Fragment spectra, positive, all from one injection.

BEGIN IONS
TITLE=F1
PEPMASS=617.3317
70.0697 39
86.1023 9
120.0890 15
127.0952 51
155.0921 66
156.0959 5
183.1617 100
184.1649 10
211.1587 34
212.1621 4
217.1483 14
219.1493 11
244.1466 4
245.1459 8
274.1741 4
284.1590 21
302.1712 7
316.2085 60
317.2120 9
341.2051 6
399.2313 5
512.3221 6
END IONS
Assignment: Best ion formula, uncertain: C30H45N6O8+. This scan alone may not settle the call. RT 4.6 min.

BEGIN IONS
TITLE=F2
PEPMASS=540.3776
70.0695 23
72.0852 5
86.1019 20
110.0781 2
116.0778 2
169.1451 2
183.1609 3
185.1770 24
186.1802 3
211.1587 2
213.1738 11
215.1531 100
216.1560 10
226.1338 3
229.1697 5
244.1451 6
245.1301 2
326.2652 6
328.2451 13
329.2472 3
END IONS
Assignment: Ion C27H50N5O6+, likely [M+H]+ of C27H49N5O6; structure open. This scan alone may not settle the call. Confidence 0.91. RT 5.4 min.
Annotated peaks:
  m/z 185.1770 C9H21N4+
  m/z 244.1451 C14H18N3O+

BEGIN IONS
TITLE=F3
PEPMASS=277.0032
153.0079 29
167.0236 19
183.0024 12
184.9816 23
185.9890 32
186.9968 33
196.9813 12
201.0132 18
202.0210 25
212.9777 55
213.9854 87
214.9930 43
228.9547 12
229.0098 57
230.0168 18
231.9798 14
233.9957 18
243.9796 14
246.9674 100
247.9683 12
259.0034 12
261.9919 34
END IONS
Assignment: Ion formula C10H13O3S3+; adduct and structure open. This scan alone may not settle the call. RT 9.8 min.

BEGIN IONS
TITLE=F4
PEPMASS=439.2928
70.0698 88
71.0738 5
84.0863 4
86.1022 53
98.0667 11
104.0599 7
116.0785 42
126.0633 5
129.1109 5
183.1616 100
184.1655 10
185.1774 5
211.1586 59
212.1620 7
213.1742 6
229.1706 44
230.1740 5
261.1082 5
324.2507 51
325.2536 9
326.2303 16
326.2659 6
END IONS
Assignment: Ion formula C22H39N4O5+; adduct and structure open. This scan alone may not settle the call. RT 4.4 min.

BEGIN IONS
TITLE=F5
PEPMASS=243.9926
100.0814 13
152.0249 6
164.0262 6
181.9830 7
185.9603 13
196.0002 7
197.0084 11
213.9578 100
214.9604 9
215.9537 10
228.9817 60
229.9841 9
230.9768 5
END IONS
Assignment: Reads as inorganic or metal-containing ion. Confidence 0.80. RT 7.5 min.

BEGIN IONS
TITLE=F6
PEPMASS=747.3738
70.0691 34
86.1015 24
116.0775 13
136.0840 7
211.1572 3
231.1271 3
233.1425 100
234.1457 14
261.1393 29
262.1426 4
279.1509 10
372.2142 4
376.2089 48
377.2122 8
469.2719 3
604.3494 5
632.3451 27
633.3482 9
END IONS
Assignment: Ion C39H51N6O9+, likely [M+H]+ of C39H50N6O9; structure open. Class: Polypeptides. This scan alone may not settle the call. Confidence 0.90. RT 7.0 min.
Chance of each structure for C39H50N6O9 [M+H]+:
  CC(C)CC(NC(=O)C(Cc1ccccc1)NC(=O)C1CCC(=O)N1)C(=O)N1CCCC1C(=O)NC(Cc1ccc(O)cc1)C(=O)N1CCCC1C(=O)O (in silico), p=14%
  not listed, p=86%
Annotated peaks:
  m/z 233.1425 C14H19NO2+•
  m/z 261.1393 C18H17N2+
  m/z 279.1509 C18H19N2O+
  m/z 376.2089 C16H30N3O7+
  m/z 632.3451 C35H46N5O6+ (loss of C4H5NO3)

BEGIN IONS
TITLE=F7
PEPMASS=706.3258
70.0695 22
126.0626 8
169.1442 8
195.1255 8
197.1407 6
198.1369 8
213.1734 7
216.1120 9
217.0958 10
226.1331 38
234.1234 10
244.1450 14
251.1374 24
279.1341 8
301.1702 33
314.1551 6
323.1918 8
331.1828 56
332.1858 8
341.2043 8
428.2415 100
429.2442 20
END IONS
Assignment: Ion C32H48N7O9S+, likely [M+H]+ of C32H47N7O9S; structure open. This scan alone may not settle the call. Confidence 0.71. RT 4.1 min.
Chance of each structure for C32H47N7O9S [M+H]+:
  CSCCC(N)C(=O)NC(Cc1ccccc1)C(=O)N1CCCC1C(=O)N1CCCC1C(=O)NC(CCC(N)=O)C(=O)NC(CO)C(=O)O (in silico), p=12%
  not listed, p=88%
Annotated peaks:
  m/z 195.1255 C9H15N4O+
  m/z 197.1407 C9H17N4O+
  m/z 226.1331 C6H20N5O2S+
  m/z 244.1450 C14H18N3O+
  m/z 279.1341 C14H19N2O4+
  m/z 323.1918 C16H27N4OS+
  m/z 331.1828 C10H27N4O8+
  m/z 341.2043 C12H29N4O7+

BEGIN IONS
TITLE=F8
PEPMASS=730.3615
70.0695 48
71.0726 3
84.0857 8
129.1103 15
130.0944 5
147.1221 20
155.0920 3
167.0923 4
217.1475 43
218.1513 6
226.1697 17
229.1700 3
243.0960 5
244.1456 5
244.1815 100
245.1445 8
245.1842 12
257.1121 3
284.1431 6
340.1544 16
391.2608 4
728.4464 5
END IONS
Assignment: Ion C35H52N7O8S+, likely [M+H]+ of C35H51N7O8S; structure open. This scan alone may not settle the call. Confidence 0.91. RT 4.1 min.
Annotated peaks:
  m/z 217.1475 C14H19NO+•
  m/z 243.0960 C14H15N2S+
  m/z 244.1456 C14H18N3O+
  m/z 244.1815 C15H22N3+
  m/z 245.1445 C10H21N4OS+
  m/z 284.1431 C13H22N3O2S+

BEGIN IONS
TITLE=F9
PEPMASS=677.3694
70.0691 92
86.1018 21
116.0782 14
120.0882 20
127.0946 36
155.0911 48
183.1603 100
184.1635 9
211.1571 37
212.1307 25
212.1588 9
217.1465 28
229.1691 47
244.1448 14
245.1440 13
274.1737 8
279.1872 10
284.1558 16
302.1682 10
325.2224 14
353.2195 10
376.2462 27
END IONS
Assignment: Best ion formula, uncertain: C36H49N6O7+. This scan alone may not settle the call. RT 6.5 min.

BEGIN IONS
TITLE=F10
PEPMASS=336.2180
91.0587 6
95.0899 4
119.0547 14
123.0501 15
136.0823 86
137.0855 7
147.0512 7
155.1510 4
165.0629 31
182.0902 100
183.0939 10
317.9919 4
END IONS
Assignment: Ion formula C19H30NO4+; adduct and structure open. This scan alone may not settle the call. Some main peaks are unassigned, so the spectrum may be mixed. RT 9.6 min.

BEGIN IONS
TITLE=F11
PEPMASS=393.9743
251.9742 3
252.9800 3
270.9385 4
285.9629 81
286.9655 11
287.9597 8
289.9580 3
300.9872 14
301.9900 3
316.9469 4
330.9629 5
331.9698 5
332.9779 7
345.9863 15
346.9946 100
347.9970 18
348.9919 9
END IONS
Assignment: Reads as inorganic or metal-containing ion. Confidence 0.80. RT 9.3 min.

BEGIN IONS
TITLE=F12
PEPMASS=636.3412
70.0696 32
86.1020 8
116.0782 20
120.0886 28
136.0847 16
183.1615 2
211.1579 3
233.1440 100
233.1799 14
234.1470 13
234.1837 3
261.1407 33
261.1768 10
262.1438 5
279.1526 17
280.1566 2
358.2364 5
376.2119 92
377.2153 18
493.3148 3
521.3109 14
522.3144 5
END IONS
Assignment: Ion formula C34H46N5O7+; adduct and structure open. This scan alone may not settle the call. RT 5.0 min.

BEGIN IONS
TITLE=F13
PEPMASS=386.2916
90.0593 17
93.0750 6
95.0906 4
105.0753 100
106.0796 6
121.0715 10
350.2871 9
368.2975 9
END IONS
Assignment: Ion formula C21H40NO5+; adduct and structure open. This scan alone may not settle the call. RT 9.0 min.

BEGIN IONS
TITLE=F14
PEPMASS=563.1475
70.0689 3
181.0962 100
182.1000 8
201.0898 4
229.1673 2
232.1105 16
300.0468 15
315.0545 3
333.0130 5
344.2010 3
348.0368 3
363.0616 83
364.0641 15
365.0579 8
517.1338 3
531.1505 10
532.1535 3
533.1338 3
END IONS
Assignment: No confident formula. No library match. RT 7.7 min.

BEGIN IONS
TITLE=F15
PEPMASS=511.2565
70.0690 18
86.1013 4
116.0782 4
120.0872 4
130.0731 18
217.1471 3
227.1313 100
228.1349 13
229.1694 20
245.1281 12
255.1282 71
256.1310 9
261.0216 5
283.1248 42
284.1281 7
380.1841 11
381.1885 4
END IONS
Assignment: Ion formula C27H35N4O6+; adduct and structure open. This scan alone may not settle the call. RT 7.1 min.

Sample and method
Organism or sample type: Burkholderia
MS platform: impact
Genotype: wild type
Extract: solid-phase extraction
Strain: Burkholderia cenocepacia J2315
Medium: LB
Data set: Burkholderia trimethoprim LB
